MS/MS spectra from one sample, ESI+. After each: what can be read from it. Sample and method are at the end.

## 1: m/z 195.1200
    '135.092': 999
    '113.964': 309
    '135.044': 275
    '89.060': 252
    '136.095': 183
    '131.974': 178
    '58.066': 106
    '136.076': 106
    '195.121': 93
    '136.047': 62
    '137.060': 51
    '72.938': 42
Ion formula probably C11H16NO2+. What was isolated is the M+1 isotope of that ion. Observed at 0.6 min.

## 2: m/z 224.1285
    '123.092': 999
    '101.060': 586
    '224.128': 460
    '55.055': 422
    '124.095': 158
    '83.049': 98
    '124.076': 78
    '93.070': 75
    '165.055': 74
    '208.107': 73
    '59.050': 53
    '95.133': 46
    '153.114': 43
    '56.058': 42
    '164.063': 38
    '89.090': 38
Ion formula probably C12H18NO3+. This scan alone may not settle the call. Observed at 0.7 min.

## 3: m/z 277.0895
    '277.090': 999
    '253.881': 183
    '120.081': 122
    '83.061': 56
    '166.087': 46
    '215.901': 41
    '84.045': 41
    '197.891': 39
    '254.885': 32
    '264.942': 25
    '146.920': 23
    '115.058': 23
By mass alone: 84.045 C4H6NO+, 83.061 C4H7N2+. Possible markers: 84.045 (glutamate or glutamine fragment). Formula: undetermined. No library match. Observed at 0.8 min.

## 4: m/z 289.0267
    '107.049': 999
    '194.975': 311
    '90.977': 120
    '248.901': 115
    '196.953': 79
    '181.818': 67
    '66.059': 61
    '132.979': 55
Likely inorganic or metal-containing ion. This scan alone may not settle the call. Confidence 0.78. Observed at 1.5 min.

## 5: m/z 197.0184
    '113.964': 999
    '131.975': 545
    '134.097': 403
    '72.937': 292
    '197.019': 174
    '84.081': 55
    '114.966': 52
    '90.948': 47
Likely inorganic or metal-containing ion. Confidence 0.80. Observed at 1.5 min.

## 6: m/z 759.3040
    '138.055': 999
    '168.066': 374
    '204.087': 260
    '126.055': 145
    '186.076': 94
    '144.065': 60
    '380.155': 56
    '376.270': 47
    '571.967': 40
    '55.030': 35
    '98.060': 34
Likely formula C30H50N2O20 ([M+H]+, ion C30H51N2O20+). Confidence 0.70. Observed at 2.0 min.
Assigned peaks: 126.055 = C6H8NO2+ | 138.055 = C7H8NO2+ | 144.065 = C6H10NO3+ | 168.066 = C8H10NO3+ | 186.076 = C8H12NO4+ | 204.087 = C8H14NO5+ | 376.270 = C19H38NO6+ | 380.155 = C15H26NO10+

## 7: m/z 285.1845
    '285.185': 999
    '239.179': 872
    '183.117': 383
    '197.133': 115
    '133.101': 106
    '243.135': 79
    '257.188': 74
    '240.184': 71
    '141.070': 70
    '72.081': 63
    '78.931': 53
Likely formula C19H24O2 ([M+H]+, ion C19H25O2+). Observed at 2.1 min.

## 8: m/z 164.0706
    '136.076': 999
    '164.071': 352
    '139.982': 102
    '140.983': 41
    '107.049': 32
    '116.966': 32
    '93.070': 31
Composition C9H10NO2+; not identified further. This scan alone may not settle the call. Confidence 0.98. Observed at 2.1 min.
Assigned peaks: 136.076 = C8H10NO+ (loss of CO) | 164.071 = C9H10NO2+ (precursor)

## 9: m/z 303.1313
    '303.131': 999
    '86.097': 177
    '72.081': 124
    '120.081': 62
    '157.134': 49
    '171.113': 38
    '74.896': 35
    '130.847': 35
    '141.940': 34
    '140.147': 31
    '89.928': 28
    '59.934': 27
[M+Na]+ of C14H20N2O4; probably Tyrosyl-Valine, CC(C)C(NC(=O)C(N)Cc1ccc(O)cc1)C(=O)O or a near isomer. Class: Carboxylic acids and derivatives. Another ion of the same compound would help confirm this. Confidence 0.90. Observed at 2.2 min.
Assigned peaks: 72.081 = C4H10N+ | 86.097 = C5H12N+ | 120.081 = C8H10N+ | 157.134 = C8H17N2O+ | 171.113 = C8H15N2O2+ | 303.131 = C14H20N2NaO4+ (precursor)

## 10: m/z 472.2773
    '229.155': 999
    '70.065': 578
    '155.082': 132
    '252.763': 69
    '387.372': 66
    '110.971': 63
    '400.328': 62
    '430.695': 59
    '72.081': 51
Ion formula probably C21H38N5O7+. Confidence 0.51. Observed at 2.2 min.
Assigned peaks: 70.065 = C4H8N+ | 72.081 = C4H10N+ | 155.082 = C7H11N2O2+ | 229.155 = C11H21N2O3+

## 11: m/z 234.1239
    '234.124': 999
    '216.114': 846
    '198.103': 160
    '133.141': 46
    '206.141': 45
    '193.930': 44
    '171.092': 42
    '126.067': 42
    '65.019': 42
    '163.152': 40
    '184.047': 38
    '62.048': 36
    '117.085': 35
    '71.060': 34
Ion formula probably C12H16N3O2+. Confidence 0.62. Observed at 2.3 min.
Assigned peaks: 126.067 = C5H8N3O+ | 171.092 = C11H11N2+ (loss of CH5NO2) | 198.103 = C12H12N3+ (loss of 2 H2O) | 216.114 = C12H14N3O+ (loss of H2O) | 234.124 = C12H16N3O2+ (precursor)

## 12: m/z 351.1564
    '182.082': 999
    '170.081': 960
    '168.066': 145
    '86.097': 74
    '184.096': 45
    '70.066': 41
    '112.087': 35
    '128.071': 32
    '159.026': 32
By mass alone: 170.081 C8H12NO3+, 168.066 C8H10NO3+, 86.097 C5H12N+. Tentative formulas, best first: C17H23N2O6+ 0.11. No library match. Observed at 2.4 min.

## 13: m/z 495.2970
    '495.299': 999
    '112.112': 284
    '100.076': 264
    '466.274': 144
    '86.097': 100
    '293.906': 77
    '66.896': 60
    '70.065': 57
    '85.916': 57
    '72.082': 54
Likely formula C28H38N4O4 ([M+H]+, ion C28H39N4O4+). This scan alone may not settle the call. Confidence 0.87. Observed at 2.5 min.
Assigned peaks: 70.065 = C4H8N+ | 72.082 = C4H10N+ | 86.097 = C5H12N+ | 100.076 = C5H10NO+ | 112.112 = C7H14N+ | 495.299 = C28H39N4O4+ (precursor)
Candidates for C28H38N4O4 [M+H]+, with the chance of each: O=C1CC2NCCCNCCCCN(CCCN1)C(=O)CCc1ccc(O)c(c1)Oc1ccc2cc1 (in silico): 0.10 | O=C1CC(c2ccc(O)cc2)NCCCNCCCCN(C(=O)C=Cc2ccc(O)cc2)CCCN1: 0.03 | none of these: 0.87

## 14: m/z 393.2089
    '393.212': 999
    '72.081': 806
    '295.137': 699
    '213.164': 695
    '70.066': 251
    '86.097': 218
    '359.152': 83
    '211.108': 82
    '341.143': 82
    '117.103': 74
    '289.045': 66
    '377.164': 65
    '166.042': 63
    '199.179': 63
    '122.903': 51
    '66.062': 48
By mass alone: 117.103 C5H13N2O+, 86.097 C5H12N+, 72.081 C4H10N+, 70.066 C4H8N+. Possible markers: 86.097 (leucine or isoleucine immonium), 70.066 (proline immonium). Formula: undetermined. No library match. Observed at 2.5 min.

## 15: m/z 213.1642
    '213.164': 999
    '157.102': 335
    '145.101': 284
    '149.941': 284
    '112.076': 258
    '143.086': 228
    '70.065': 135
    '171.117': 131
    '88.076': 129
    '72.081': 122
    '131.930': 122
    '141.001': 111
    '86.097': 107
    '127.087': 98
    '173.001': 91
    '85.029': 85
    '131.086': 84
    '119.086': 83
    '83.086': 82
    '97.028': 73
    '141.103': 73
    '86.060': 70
Mass differences fit C3H6 to 171.117, C4H8 to 157.102, C5H8 to 145.101. By mass alone: 171.117 C13H15+, 157.102 C12H13+, 145.101 C11H13+, 143.086 C11H11+, 131.086 C10H11+, 119.086 C9H11+, 83.086 C6H11+. Formula: undetermined. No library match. Observed at 2.5 min.

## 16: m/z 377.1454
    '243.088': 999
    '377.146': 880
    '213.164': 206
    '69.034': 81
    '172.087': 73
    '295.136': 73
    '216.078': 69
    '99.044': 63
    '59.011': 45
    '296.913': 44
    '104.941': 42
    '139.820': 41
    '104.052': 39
[M+H]+ of C17H20N4O6, probably Riboflavin, Cc1cc2nc3c(=O)[nH]c(=O)nc-3n(CC(O)C(O)C(O)CO)c2cc1C. Class: Pteridines and derivatives. Confidence 0.83. Observed at 2.5 min.
Assigned peaks: 69.034 = C4H5O+ | 99.044 = C5H7O2+ | 172.087 = C10H10N3+ | 243.088 = C12H11N4O2+ | 377.146 = C17H21N4O6+ (precursor)
Candidates for C17H20N4O6 [M+H]+, with the chance of each: Riboflavin, Cc1cc2nc3c(=O)[nH]c(=O)nc-3n(CC(O)C(O)C(O)CO)c2cc1C: 0.83 | Cc1cc2nc(-c3nnco3)c(=O)n(CC(O)C(O)C(O)CO)c2cc1C: 0.06 | Cc1cc2nc3[nH]c(=O)n(CC(O)C(O)C(O)CO)c(=O)c3nc2cc1C: 0.04 | none of these: 0.07

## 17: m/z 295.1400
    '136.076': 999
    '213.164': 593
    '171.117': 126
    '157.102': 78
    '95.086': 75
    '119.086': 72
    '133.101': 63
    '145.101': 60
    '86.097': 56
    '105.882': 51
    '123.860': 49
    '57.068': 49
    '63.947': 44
By mass alone: 171.117 C13H15+, 145.101 C11H13+, 136.076 C8H10NO+, 133.101 C10H13+, 119.086 C9H11+, 95.086 C7H11+, 86.097 C5H12N+. Possible markers: 136.076 (tyrosine immonium). Formula: undetermined. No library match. Observed at 2.5 min.

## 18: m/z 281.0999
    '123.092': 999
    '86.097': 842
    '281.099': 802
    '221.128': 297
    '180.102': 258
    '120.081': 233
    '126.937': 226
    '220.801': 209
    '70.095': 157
By mass alone: 123.092 C7H11N2+, 120.081 C8H10N+, 86.097 C5H12N+. Possible markers: 120.081 (phenylalanine immonium), 86.097 (leucine or isoleucine immonium). Formula: undetermined. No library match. Observed at 2.5 min.

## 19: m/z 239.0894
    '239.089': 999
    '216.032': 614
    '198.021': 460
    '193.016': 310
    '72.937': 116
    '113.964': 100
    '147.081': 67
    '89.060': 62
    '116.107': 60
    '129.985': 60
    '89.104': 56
Ion formula probably C10H16NaO5+. Another ion of the same compound would help confirm this. Some main peaks are unassigned, so the spectrum may be mixed. Observed at 2.6 min.

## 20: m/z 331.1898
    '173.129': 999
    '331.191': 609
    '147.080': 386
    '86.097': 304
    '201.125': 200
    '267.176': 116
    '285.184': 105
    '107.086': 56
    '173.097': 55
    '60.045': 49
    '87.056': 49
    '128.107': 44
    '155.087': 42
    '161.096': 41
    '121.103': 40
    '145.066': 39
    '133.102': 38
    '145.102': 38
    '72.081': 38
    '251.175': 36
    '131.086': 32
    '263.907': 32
Mass differences fit CH2O2 to 285.184. By mass alone: 173.129 C8H17N2O2+, 107.086 C8H11+, 86.097 C5H12N+. Possible markers: 86.097 (leucine or isoleucine immonium). Formula: undetermined. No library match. Observed at 2.6 min.

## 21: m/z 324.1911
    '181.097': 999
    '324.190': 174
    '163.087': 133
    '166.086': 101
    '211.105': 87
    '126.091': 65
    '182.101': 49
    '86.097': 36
Ion formula probably C16H26N3O4+. The call may need more than this one scan. Confidence 0.75. Observed at 2.7 min.
Assigned peaks: 126.091 = C7H12NO+ | 163.087 = C9H11N2O+ | 166.086 = C9H12NO2+ | 181.097 = C9H13N2O2+ | 324.190 = C16H26N3O4+ (precursor)

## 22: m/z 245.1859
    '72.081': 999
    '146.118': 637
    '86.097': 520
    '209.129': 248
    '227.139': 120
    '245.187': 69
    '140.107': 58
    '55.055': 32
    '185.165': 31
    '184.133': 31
[M+H]+ of C12H24N2O3; a weak lead is Isoleucylisoleucine, CCC(C)C(N)C(=O)NC(C(=O)O)C(C)CC or something close to it. Confidence 0.57. Observed at 2.7 min.
Assigned peaks: 72.081 = C4H10N+ | 86.097 = C5H12N+ | 140.107 = C8H14NO+ | 146.118 = C7H16NO2+ (loss of C5H9NO) | 245.187 = C12H25N2O3+ (precursor)

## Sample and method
Species: Rattus norvegicus
Acquired on: Q Exactive
Study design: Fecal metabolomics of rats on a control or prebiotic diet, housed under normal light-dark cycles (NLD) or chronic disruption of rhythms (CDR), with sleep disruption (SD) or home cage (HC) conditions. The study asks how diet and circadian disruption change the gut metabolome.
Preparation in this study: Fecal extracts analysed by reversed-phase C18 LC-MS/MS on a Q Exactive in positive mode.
Treatment: prebiotic diet
Material: feces
Setting: normal light-dark cycle
Project: ONR Primary - Rat - fecal
Repository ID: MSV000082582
